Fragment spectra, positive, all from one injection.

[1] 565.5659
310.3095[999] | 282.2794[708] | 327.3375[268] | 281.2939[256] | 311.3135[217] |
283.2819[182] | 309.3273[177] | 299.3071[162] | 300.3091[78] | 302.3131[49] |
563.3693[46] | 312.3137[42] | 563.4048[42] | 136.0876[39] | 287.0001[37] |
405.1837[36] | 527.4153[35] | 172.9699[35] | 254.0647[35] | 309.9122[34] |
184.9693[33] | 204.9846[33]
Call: [M+H]+ of C36H72N2O2; probably N-[2-(hexadecanoylamino)ethyl]octadecanamide, CCCCCCCCCCCCCCCCCC(=O)NCCNC(=O)CCCCCCCCCCCCCCC or a near isomer. Estimated probability 0.72. RT 11.5 min.
Candidates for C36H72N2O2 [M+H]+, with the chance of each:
0.72 N-[2-(hexadecanoylamino)ethyl]octadecanamide, CCCCCCCCCCCCCCCCCC(=O)NCCNC(=O)CCCCCCCCCCCCCCC
0.28 none of these
Fragment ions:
281.2939 C18H37N2+
282.2794 C18H36NO+
299.3071 C18H39N2O+
309.3273 C20H41N2+
310.3095 C20H40NO+
327.3375 C20H43N2O+

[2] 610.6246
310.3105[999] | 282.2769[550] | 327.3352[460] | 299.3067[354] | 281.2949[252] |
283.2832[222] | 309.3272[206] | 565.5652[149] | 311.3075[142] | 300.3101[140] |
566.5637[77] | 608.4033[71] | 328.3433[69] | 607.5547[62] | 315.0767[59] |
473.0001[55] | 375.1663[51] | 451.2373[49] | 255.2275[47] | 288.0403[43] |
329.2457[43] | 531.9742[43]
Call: Tentative formulas, best first: C38H80N3O2+ 0.37. Neutral losses: C2H7N to 565.5652. RT 11.5 min.

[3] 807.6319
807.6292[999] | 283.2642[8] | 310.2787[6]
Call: Ion formula probably C46H88NaO9+. Another ion of the same compound would help confirm this. Estimated probability 0.69. RT 11.4 min.
Fragment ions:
283.2642 C18H35O2+
807.6292 precursor

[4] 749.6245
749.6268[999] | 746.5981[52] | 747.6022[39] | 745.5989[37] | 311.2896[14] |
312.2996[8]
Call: Ion formula C44H86NaO7+; adduct and structure open. Another ion of the same compound would help confirm this. RT 11.7 min.

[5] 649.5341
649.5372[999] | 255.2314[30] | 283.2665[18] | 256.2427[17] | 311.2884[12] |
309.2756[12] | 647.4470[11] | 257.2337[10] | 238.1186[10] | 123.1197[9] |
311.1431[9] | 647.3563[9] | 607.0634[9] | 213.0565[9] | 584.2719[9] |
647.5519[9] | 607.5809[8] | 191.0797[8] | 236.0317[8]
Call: Ion formula probably C38H74NaO6+. Another ion of the same compound would help confirm this. RT 11.7 min.

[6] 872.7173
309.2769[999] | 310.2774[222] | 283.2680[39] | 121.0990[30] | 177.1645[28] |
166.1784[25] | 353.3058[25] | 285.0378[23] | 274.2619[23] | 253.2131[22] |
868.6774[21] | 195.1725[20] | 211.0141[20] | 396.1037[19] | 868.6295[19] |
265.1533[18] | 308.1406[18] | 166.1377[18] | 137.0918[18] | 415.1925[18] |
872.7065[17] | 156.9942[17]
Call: Ion formula probably C50H98NO10+. Estimated probability 0.63. RT 11.4 min.
Candidates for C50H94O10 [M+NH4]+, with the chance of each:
0.15 CCCCCCCCC=CCCCCCCCC(=O)OCCOCCOCCOCCOCCOCCOCCOC(=O)CCCCCCCC=CCCCCCCCC
0.85 none of these
Fragment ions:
309.2769 C20H37O2+
872.7065 precursor

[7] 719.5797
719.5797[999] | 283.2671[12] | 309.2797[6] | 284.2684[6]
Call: Ion formula C44H79O7+; adduct and structure open. This scan alone may not settle the call. RT 11.6 min.

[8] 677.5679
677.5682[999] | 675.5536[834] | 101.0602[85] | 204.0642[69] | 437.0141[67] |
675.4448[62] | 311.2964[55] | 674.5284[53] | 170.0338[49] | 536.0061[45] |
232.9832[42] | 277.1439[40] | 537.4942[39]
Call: Ion formula probably C40H78NaO6+. Another ion of the same compound would help confirm this. RT 11.7 min.

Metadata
Species: Actinomycetes
Preparation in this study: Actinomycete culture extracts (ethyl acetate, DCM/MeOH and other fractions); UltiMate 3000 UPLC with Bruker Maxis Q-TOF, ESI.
Title: T ISH SEVEN STRAIN MODELLING
Accession: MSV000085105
